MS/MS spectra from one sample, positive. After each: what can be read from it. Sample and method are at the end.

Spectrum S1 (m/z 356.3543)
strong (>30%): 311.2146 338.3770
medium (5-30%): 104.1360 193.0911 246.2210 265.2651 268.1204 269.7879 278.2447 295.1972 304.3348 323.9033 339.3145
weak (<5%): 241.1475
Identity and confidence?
Ion formula probably C22H46NO2+. Some main peaks are unassigned, so the spectrum may be mixed. Retention time: 262 s.

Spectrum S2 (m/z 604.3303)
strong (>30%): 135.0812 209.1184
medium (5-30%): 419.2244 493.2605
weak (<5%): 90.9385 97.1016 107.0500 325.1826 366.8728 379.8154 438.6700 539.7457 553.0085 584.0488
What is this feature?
Likely CC(C)(c1ccc(O)cc1)c1ccc(OCC(O)COc2ccc(C(C)(C)c3ccc(OCC(O)CO)cc3)cc2)cc1 (C36H42O7, [M+NH4]+). Estimated probability 0.75. Retention time: 263 s.
Annotated peaks: 493.2605 C30H37O6+ | 419.2244 C27H31O4+ | 209.1184 C12H17O3+ (piece *C(C)(C)c1ccc(OCC(O)CO)cc1) | 135.0812 C9H11O+ (piece *C(C)(C)c1ccc(O)cc1)
Structure candidates for C36H42O7 [M+NH4]+, most likely first: CC(C)(c1ccc(O)cc1)c1ccc(OCC(O)COc2ccc(C(C)(C)c3ccc(OCC(O)CO)cc3)cc2)cc1: 0.75 | CC(C)(c1ccc(OCC(O)CO)cc1)c1ccc(Oc2ccc(C(C)(C)c3ccc(OCC(O)CO)cc3)cc2)cc1: 0.04 | not listed: 0.21

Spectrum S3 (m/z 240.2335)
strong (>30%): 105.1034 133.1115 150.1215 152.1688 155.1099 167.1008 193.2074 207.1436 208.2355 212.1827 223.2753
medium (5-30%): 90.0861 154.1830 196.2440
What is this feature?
Ion formula probably C15H30NO+. May be an in-source fragment. Some main peaks are unassigned, so the spectrum may be mixed. Retention time: 270 s.

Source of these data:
Species: Homo sapiens
Acquired on: LTQ Orbitrap Velos
Study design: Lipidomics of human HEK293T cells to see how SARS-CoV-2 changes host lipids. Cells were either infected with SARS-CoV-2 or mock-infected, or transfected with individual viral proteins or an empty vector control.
Treatment: viral protein NSP8 plasmid
Material: cells
Strain: HEK293T
Time: 48 h
Data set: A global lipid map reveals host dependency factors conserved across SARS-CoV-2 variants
